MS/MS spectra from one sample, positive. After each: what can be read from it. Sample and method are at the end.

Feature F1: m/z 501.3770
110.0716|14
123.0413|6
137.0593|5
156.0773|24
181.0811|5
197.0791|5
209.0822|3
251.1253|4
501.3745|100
Best ion formula, uncertain: C31H50NO4+. What was isolated is the M+1 isotope of that ion. RT 8.7 min.

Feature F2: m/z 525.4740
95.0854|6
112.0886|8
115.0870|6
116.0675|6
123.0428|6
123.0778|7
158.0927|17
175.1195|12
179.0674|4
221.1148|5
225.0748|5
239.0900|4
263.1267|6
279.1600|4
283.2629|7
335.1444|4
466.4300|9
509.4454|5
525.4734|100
C30H61N4O3+; most likely C30H60N4O3 as [M+H]+. No structure assigned. Class: Carboxylic acids and derivatives. RT 9.0 min.
Fragment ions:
- 525.4734: C30H61N4O3+ precursor
- 283.2629: C18H35O2+
- 158.0927: C6H12N3O2+
- 123.0778: C6H9N3+•
- 115.0870: C5H11N2O+
- 95.0854: C7H11+

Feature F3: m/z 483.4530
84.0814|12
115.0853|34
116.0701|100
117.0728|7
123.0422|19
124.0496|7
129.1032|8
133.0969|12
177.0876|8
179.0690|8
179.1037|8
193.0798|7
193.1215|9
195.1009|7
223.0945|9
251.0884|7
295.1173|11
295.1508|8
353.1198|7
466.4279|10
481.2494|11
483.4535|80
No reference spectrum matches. No confident formula. Low-mass fragments fit 133.0969 C5H13N2O2+, 124.0496 C5H6N3O+, 116.0701 C5H10NO2+. RT 9.1 min.

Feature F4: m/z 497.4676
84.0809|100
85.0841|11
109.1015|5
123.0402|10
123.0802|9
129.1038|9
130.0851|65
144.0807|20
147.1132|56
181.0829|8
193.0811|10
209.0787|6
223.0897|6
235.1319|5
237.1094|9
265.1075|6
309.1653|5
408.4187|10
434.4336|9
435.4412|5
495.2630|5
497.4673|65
[M+H]+ of C30H60N2O3; a weak lead is Lys-C24:0, CCCCCCCCCCCCCCCCCCCCCCCC(=O)NC(CCCCN)C(=O)O or something close to it. The candidate was generated in silico. Class: Carboxylic acids and derivatives. RT 9.1 min.
Candidates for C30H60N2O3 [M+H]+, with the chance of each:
- Lys-C24:0, CCCCCCCCCCCCCCCCCCCCCCCC(=O)NC(CCCCN)C(=O)O (in silico), p=0.61
- 5-amino-2-(pentacosanoylamino)pentanoic acid, CCCCCCCCCCCCCCCCCCCCCCCCC(=O)NC(CCCN)C(=O)O, p=0.06
- other, p=0.33
Fragment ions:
- 497.4673: C30H61N2O3+ precursor
- 434.4336: C29H56NO+ loss of CH5NO2
- 408.4187: C27H54NO+ loss of C3H7NO2
- 147.1132: C6H15N2O2+
- 144.0807: C10H10N+
- 130.0851: C6H12NO2+
- 123.0802: C8H11O+
- 109.1015: C8H13+
- 84.0809: C5H10N+

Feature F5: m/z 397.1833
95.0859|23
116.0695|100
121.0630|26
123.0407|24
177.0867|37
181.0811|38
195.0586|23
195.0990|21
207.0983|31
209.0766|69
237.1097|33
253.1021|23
Best ion formula, uncertain: C18H30NaO8+. This spectrum alone may not be enough to confirm it. RT 9.4 min.

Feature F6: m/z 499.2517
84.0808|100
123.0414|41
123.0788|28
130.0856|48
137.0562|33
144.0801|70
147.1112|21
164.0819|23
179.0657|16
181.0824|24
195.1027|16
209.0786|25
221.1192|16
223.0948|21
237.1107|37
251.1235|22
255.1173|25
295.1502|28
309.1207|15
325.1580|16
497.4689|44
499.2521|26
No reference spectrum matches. No confident formula. Low-mass fragments fit 144.0801 C10H10N+, 84.0808 C5H10N+. RT 9.5 min.

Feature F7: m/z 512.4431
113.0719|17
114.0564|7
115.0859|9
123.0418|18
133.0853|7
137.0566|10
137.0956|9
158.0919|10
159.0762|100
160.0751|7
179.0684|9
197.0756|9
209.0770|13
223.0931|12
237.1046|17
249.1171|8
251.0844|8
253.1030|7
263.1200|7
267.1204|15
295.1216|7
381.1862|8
C29H58N3O4+; most likely C29H57N3O4 as [M+H]+. No structure assigned. Class: Carboxylic acids and derivatives. RT 9.6 min.
Fragment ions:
- 160.0751: C10H10NO+
- 159.0762: C6H11N2O3+
- 158.0919: C6H12N3O2+
- 137.0956: C9H13O+
- 115.0859: C5H11N2O+

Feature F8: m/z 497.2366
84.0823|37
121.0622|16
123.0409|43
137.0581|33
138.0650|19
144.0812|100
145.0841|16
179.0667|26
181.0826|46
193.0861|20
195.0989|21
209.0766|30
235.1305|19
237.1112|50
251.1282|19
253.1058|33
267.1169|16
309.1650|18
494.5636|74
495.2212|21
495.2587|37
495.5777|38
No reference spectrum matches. No confident formula. Low-mass fragments fit 138.0650 C6H8N3O+. RT 9.8 min.

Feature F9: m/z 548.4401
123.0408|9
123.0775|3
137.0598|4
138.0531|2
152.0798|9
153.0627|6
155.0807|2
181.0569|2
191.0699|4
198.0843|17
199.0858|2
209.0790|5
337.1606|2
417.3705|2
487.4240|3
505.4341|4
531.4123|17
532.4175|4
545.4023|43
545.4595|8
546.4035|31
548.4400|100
C30H59N3NaO4+; most likely C30H59N3O4 as [M+Na]+. No structure assigned. RT 9.9 min.

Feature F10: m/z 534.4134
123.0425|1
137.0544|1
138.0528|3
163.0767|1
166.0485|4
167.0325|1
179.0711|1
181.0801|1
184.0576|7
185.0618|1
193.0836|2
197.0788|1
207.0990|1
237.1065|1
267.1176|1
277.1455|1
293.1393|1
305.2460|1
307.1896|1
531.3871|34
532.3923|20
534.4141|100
The ion is C30H57NNaO5+. This ion alone may not settle the call. RT 9.9 min.

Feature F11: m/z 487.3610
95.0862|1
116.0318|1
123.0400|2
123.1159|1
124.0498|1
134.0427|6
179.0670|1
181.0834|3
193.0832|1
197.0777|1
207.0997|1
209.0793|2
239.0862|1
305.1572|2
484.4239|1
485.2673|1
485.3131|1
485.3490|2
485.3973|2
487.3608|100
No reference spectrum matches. No confident formula. Low-mass fragments fit 124.0498 C5H6N3O+, 123.1159 C9H15+. RT 10.0 min.

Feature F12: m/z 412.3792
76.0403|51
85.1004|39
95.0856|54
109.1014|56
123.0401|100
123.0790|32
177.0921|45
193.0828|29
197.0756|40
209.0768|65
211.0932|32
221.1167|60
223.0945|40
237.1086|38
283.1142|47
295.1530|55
Best ion formula, uncertain: C25H50NO3+. Much of the strong signal is not assigned to this ion. RT 10.0 min.

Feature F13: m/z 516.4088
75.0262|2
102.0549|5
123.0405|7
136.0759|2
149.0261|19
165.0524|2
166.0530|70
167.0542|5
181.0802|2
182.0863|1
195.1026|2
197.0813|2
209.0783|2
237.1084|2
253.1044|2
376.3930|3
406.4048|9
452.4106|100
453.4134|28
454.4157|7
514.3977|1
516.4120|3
Best ion formula, uncertain: C29H58NO4S+. This ion alone may not settle the call. RT 10.1 min.

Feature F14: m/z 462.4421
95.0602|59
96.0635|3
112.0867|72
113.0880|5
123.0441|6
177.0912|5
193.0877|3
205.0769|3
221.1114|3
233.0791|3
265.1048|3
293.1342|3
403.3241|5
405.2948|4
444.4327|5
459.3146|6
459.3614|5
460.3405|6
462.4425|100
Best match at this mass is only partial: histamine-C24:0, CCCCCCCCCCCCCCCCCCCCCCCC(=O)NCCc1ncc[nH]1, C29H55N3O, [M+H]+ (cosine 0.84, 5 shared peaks). Ranked ion formulas (unconfirmed): C29H56N3O+ 0.48. Low-mass fragments fit 95.0602 C5H7N2+. RT 10.2 min.

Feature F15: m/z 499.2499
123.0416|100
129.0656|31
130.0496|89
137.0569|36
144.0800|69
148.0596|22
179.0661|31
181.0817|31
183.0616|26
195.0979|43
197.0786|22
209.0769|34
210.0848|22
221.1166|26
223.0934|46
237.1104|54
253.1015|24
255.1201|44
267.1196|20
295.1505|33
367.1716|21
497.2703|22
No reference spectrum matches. No confident formula. Low-mass fragments fit 144.0800 C10H10N+, 130.0496 C5H8NO3+, 129.0656 C5H9N2O2+. RT 10.3 min.

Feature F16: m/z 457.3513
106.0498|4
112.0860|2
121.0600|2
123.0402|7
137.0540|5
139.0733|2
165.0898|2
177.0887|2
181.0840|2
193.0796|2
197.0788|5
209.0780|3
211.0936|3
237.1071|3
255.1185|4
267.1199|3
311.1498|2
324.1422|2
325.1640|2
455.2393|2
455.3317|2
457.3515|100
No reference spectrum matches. No confident formula. Low-mass fragments fit 112.0860 C5H10N3+, 106.0498 C3H8NO3+. RT 10.3 min.

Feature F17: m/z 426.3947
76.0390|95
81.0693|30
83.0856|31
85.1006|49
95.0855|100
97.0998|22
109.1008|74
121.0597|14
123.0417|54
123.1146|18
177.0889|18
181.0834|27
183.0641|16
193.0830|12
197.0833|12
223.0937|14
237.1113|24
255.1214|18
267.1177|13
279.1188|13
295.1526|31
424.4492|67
Likely Tetracosanoylglycine, CCCCCCCCCCCCCCCCCCCCCCCC(=O)NCC(=O)O or a close isomer (C26H51NO3, [M+H]+). RT 10.3 min.

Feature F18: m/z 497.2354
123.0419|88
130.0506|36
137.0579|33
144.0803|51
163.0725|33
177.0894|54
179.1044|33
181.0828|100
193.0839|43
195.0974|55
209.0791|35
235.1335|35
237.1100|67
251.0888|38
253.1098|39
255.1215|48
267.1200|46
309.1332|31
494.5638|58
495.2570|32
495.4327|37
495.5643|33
C23H38NaO10+; most likely C23H38O10 as [M+Na]+. No structure assigned. This scan alone may not settle the call. RT 10.4 min.
Fragment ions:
- 309.1332: C16H21O6+ loss of C7H17NaO4
- 267.1200: C12H20NaO5+
- 255.1215: C13H19O5+
- 251.0888: C11H16NaO5+
- 179.1044: C9H16NaO2+
- 163.0725: C8H12NaO2+

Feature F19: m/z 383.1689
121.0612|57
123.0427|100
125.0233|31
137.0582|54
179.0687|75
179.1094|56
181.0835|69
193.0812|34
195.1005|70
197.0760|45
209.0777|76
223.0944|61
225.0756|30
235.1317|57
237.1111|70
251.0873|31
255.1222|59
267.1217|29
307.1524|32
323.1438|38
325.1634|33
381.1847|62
C17H28NaO8+; most likely C17H28O8 as [M+Na]+. No structure assigned. RT 10.5 min.
Fragment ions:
- 325.1634: C17H25O6+ loss of H3NaO2
- 323.1438: C15H24NaO6+ loss of C2H4O2
- 307.1524: C17H23O5+ loss of H5NaO3
- 267.1217: C14H19O5+ loss of C3H9NaO3
- 255.1222: C13H19O5+ loss of C4H9NaO3
- 251.0873: C11H16NaO5+ loss of C6H12O3
- 235.1317: C14H19O3+ loss of C3H9NaO5
- 225.0756: C11H13O5+ loss of C6H15NaO3
- 223.0944: C10H16NaO4+ loss of C7H12O4
- 195.1005: C11H15O3+ loss of C6H13NaO5
- 179.0687: C10H11O3+
- 125.0233: C6H5O3+
- 121.0612: C6H10NaO+

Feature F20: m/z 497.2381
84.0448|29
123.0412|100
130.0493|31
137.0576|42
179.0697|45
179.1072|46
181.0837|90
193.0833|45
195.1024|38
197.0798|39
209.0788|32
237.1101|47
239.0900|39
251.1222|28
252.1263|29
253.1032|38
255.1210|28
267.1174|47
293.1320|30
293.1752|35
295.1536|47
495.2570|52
C23H38NaO10+; most likely C23H38O10 as [M+Na]+. No structure assigned. This scan alone may not settle the call. RT 10.5 min.
Fragment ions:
- 295.1536: C16H23O5+
- 255.1210: C13H19O5+
- 253.1032: C11H18NaO5+
- 239.0900: C12H15O5+
- 197.0798: C10H13O4+
- 193.0833: C9H14NaO3+
- 179.0697: C10H11O3+
- 137.0576: C6H10NaO2+

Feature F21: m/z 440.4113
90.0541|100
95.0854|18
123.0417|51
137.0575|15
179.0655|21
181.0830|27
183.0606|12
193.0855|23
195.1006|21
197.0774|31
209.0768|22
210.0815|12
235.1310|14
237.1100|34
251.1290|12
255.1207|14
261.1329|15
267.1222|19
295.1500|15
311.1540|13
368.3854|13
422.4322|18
C27H54NO3+; most likely C27H53NO3 as [M+H]+. No structure assigned. Much of the strong signal is not assigned to this ion. RT 10.5 min.

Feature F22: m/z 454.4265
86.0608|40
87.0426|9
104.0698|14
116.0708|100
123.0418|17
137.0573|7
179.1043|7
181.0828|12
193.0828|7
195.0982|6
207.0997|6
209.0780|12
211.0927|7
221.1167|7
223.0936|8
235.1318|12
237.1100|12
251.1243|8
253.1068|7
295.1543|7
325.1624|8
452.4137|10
C28H56NO3+; most likely C28H55NO3 as [M+H]+. No structure assigned. RT 10.6 min.
Fragment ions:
- 116.0708: C5H10NO2+
- 104.0698: C4H10NO2+

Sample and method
Acquired on: maXis
Study design: Crude synthetic mixtures of N-acyl amides, made with fatty acids of different chain lengths and unsaturation, were analysed by LC-MS/MS. The spectra serve as reference standards for reverse metabolomics searches of public datasets. There is no biological comparison.
Method: LC-MS/MS positive mode, maXis Q-ToF
Material: synthetic N-acyl amide mixture from C24:0 fatty acid
Run type: standard
Study: Synthetic mixtures of acyl amides
Tags: acyl amides, lipid
MassIVE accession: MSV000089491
